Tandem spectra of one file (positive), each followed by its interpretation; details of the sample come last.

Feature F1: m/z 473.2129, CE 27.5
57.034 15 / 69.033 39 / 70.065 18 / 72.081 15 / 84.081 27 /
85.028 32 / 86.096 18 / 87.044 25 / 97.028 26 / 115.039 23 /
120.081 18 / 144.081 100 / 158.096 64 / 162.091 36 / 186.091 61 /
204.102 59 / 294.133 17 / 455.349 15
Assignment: Best ion formula, uncertain: C21H33N2O10+.
Ranked candidates for C21H29NO10 [M+NH4]+: Makomotine B, OCC1(O)COC(OCC2OC(OCCc3c[nH]c4ccccc34)C(O)C(O)C2O)C1O: 21%; something else: 79%
Peak formulas, by exact mass: 57.034 C3H5O+; 69.033 C4H5O+; 70.065 C4H8N+; 72.081 C4H10N+; 84.081 C5H10N+; 85.028 C4H5O2+; 86.096 C5H12N+; 87.044 C4H7O2+; 97.028 C5H5O2+; 115.039 C5H7O3+; 120.081 C8H10N+; 144.081 C10H10N+; 158.096 C11H12N+; 162.091 C10H12NO+; 186.091 C12H12NO+; 204.102 C12H14NO2+; 294.133 C15H20NO5+ (loss of C6H13NO5)

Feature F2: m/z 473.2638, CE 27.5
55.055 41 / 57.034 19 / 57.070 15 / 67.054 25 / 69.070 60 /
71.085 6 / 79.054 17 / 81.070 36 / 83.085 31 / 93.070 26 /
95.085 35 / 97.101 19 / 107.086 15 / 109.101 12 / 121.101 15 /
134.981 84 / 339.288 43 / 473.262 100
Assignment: Tentatively CCCCCCCCC=CCCCCCCCC(=O)OCC(O)COP(=O)(O)OC or a related isomer (C22H43O7P, [M+Na]+). Likely class: Glycerophospholipids.
Ranked candidates for C22H43O7P [M+Na]+: CCCCCCCCC=CCCCCCCCC(=O)OCC(O)COP(=O)(O)OC: 36%; CCCCCCCCC=CCCCCCCCC(=O)OC(CO)COP(=O)(O)OC: 16%; something else: 48%
Peak formulas, by exact mass: 55.055 C4H7+; 57.034 C3H5O+; 57.070 C4H9+; 67.054 C5H7+; 69.070 C5H9+; 71.085 C5H11+; 79.054 C6H7+; 81.070 C6H9+; 83.085 C6H11+; 93.070 C7H9+; 95.085 C7H11+; 97.101 C7H13+; 107.086 C8H11+; 109.101 C8H13+; 121.101 C9H13+; 134.981 CH5NaO4P+; 339.288 C21H39O3+ (loss of CH4NaO4P); 473.262 C22H43NaO7P+ precursor

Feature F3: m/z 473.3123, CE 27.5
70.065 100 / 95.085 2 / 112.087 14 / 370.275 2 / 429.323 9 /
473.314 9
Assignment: Small ions: 112.087 C5H10N3+, 70.065 C4H8N+. Often a marker: 70.065 (proline immonium); isomers are possible. Tentative formulas, best first: C26H41N4O4+ (78% of fragment height). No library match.

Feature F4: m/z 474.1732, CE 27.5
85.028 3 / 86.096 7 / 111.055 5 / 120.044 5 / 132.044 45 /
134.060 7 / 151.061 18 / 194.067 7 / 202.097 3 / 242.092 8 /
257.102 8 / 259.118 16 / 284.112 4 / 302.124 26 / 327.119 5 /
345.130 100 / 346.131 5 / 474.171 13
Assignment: [M+H]+ of C20H23N7O7, probably Folinic acid, Nc1nc(=O)c2c([nH]1)NCC(CNc1ccc(C(=O)NC(CCC(=O)O)C(=O)O)cc1)N2C=O.
Ranked candidates for C20H23N7O7 [M+H]+: Folinic acid, Nc1nc(=O)c2c([nH]1)NCC(CNc1ccc(C(=O)NC(CCC(=O)O)C(=O)O)cc1)N2C=O: 71%; something else: 29%
Peak formulas, by exact mass: 86.096 C5H12N+; 111.055 C5H7N2O+; 120.044 C7H6NO+; 132.044 C8H6NO+; 134.060 C8H8NO+; 151.061 C6H7N4O+; 194.067 C7H8N5O2+ (piece *C1CNc2[nH]c(N)nc(=O)c2N1C=O); 242.092 C13H12N3O2+; 302.124 C14H16N5O3+ (loss of C6H8N2O4); 345.130 C15H17N6O4+ (loss of C5H7NO3); 474.171 C20H24N7O7+ precursor

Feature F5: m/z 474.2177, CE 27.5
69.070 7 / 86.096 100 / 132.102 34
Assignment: Small ions: 132.102 C6H14NO2+, 86.096 C5H12N+, 69.070 C5H9+. Often a marker: 86.096 (leucine or isoleucine immonium); isomers are possible. Tentative formulas, best first: C18H36NO13+ (95% of fragment height). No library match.

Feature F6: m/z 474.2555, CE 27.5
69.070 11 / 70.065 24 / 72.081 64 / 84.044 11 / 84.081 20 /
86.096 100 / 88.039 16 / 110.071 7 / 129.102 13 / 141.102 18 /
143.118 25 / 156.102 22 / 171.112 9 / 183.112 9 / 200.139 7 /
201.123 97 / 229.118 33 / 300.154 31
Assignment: Ion C20H36N5O8+, likely [M+H]+ of C20H35N5O8; structure open.
Peak formulas, by exact mass: 69.070 C5H9+; 70.065 C4H8N+; 72.081 C4H10N+; 84.044 C4H6NO+; 84.081 C5H10N+; 86.096 C5H12N+; 88.039 C3H6NO2+; 110.071 C5H8N3+; 129.102 C6H13N2O+; 141.102 C7H13N2O+; 143.118 C7H15N2O+; 156.102 C8H14NO2+; 171.112 C8H15N2O2+; 183.112 C9H15N2O2+; 200.139 C9H18N3O2+; 201.123 C9H17N2O3+; 229.118 C10H17N2O4+; 300.154 C13H22N3O5+ (loss of C7H14N2O3)

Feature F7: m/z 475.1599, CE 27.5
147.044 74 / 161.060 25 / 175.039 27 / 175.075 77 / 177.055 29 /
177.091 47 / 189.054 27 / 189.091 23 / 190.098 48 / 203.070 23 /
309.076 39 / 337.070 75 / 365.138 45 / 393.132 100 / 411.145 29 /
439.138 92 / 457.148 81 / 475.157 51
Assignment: Best ion formula, uncertain: C24H27O10+.
Peak formulas, by exact mass: 147.044 C9H7O2+; 161.060 C10H9O2+; 175.039 C10H7O3+; 175.075 C11H11O2+; 177.055 C10H9O3+; 177.091 C11H13O2+; 189.054 C11H9O3+; 189.091 C12H13O2+; 190.098 C12H14O2+•; 203.070 C12H11O3+; 309.076 C18H13O5+ (loss of C6H14O5); 365.138 C22H21O5+ (loss of C2H6O5); 393.132 C23H21O6+ (loss of CH6O4); 439.138 C24H23O8+ (loss of 2 H2O); 457.148 C24H25O9+ (loss of H2O); 475.157 C24H27O10+ precursor

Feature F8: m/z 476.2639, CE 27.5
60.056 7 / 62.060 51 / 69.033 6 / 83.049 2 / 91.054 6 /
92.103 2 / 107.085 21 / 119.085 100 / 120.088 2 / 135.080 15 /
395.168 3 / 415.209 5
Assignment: Tentative formulas, best first: C26H38NO7+ (81% of fragment height). If C26H38NO7+: fragment formulas: 415.209 C24H31O6+, 135.080 C9H11O+, 119.085 C9H11+, 107.085 C8H11+, 91.054 C7H7+, 69.033 C4H5O+. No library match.

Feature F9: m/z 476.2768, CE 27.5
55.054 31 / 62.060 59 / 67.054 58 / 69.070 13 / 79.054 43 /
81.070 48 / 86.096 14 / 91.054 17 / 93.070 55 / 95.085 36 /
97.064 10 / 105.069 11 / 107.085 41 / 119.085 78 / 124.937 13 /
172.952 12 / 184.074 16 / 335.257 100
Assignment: Best ion formula, uncertain: C23H43NO7P+. Likely class: Glycerophospholipids.
Peak formulas, by exact mass: 55.054 C4H7+; 62.060 C2H8NO+; 67.054 C5H7+; 69.070 C5H9+; 79.054 C6H7+; 81.070 C6H9+; 86.096 C5H12N+; 91.054 C7H7+; 93.070 C7H9+; 95.085 C7H11+; 97.064 C6H9O+; 105.069 C8H9+; 107.085 C8H11+; 119.085 C9H11+; 184.074 C5H15NO4P+; 335.257 C21H35O3+ (loss of C2H8NO4P)

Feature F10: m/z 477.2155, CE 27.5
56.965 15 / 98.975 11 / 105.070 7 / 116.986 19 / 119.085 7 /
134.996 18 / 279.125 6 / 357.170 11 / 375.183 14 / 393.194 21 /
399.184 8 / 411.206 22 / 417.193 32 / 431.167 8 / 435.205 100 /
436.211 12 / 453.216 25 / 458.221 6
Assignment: Losses from the precursor: C2H2O to 435.205, C2H4O2 to 417.193. Small ions: 119.085 C9H11+, 105.070 C8H9+. No formula scored well. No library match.

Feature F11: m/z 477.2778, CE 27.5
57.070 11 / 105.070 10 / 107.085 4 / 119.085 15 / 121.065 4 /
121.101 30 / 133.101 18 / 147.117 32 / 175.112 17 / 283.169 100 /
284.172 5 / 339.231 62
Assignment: Small ions: 147.117 C11H15+, 133.101 C10H13+, 121.101 C9H13+, 119.085 C9H11+, 105.070 C8H9+, 57.070 C4H9+. Tentative formulas, best first: C26H41N2O4S+ (96% of fragment height); C34H37O2+ (93% of fragment height). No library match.

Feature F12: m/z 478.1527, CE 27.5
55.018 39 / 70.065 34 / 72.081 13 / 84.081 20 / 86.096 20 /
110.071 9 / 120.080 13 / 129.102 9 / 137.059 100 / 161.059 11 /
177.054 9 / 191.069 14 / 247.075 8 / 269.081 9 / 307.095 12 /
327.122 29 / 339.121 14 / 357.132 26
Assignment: Small ions: 120.080 C8H10N+, 110.071 C5H8N3+, 86.096 C5H12N+, 84.081 C5H10N+, 72.081 C4H10N+, 70.065 C4H8N+, 55.018 C3H3O+. Often a marker: 86.096 (leucine or isoleucine immonium), 84.081 (lysine or pipecolate immonium), 70.065 (proline immonium); isomers are possible. Tentative formulas, best first: C23H28NO8S+ (93% of fragment height). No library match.

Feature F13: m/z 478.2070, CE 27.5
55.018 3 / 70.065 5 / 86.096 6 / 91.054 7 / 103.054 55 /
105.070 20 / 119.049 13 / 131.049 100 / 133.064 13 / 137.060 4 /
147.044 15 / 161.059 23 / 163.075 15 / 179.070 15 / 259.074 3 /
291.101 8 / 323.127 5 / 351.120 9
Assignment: [M+NH4]+ of C24H28O9; best candidate, uncertain: COc1cc(C(O)C(COC(C)=O)Oc2ccc(C=CCOC(C)=O)cc2OC)ccc1O.
Ranked candidates for C24H28O9 [M+NH4]+: COc1cc(C(O)C(COC(C)=O)Oc2ccc(C=CCOC(C)=O)cc2OC)ccc1O: 51%; COc1cc(C(O)C(COC(C)=O)Oc2ccc(C=CCOC(C)=O)cc2)cc(OC)c1O: 3%; something else: 46%
Peak formulas, by exact mass: 91.054 C7H7+; 103.054 C8H7+; 105.070 C8H9+; 119.049 C8H7O+; 131.049 C9H7O+; 133.064 C9H9O+; 147.044 C9H7O2+; 161.059 C10H9O2+; 163.075 C10H11O2+; 179.070 C10H11O3+

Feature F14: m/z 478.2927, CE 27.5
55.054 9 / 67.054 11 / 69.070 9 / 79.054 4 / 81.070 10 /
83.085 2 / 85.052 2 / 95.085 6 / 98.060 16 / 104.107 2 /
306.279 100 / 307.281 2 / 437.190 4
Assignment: [M+H]+ of C23H44NO7P; probably GP-NAE 18:2, CCCCCC=CCC=CCCCCCCCC(=O)NCCOP(=O)(O)OCC(O)CO or a near isomer. Likely class: Glycerophospholipids.
Ranked candidates for C23H44NO7P [M+H]+: GP-NAE 18:2, CCCCCC=CCC=CCCCCCCCC(=O)NCCOP(=O)(O)OCC(O)CO: 73%; something else: 27%
Peak formulas, by exact mass: 55.054 C4H7+; 67.054 C5H7+; 69.070 C5H9+; 81.070 C6H9+; 95.085 C7H11+; 98.060 C5H8NO+; 306.279 C20H36NO+ (loss of C3H9O6P)

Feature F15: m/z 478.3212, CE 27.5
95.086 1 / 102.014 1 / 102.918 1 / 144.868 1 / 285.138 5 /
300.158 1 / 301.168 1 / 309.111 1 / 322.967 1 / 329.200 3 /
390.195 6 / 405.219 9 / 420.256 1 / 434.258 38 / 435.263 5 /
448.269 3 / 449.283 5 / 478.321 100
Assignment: [M+H]+ of C33H39N3; best candidate, uncertain: CCN=C1C=CC(=C(c2ccc(N(CC)CC)cc2)c2ccc(N(CC)CC)cc2)c2ccccc21. Likely class: Benzene and substituted derivatives.
Ranked candidates: CCN=C1C=CC(=C(c2ccc(N(CC)CC)cc2)c2ccc(N(CC)CC)cc2)c2ccccc21 as [M+H]+: 53%; cascade blue, CCNc1cc(C(=C2C=CC(=[N+](CC)CC)C=C2)c2ccc(N(CC)CC)cc2)cc2ccccc12 as [M]+: 8%; CCN=C1C=C(c2ccc(N(CC)CC)cc2)C(=Cc2ccc(N(CC)CC)cc2)c2ccccc21 as [M+H]+: 6%; something else: 33%
Peak formulas, by exact mass: 285.138 C20H17N2+ (loss of C13H23N); 329.200 C23H25N2+ (loss of C10H15N); 434.258 C30H32N3+ (loss of C3H8); 449.283 C31H35N3+•; 478.321 C33H40N3+ precursor

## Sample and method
Species named by the depositors: Manihot esculenta
Acquired on: Q Exactive
Project: Reference metabolome of Manihot esculenta, several tissues, redundant spectra removed
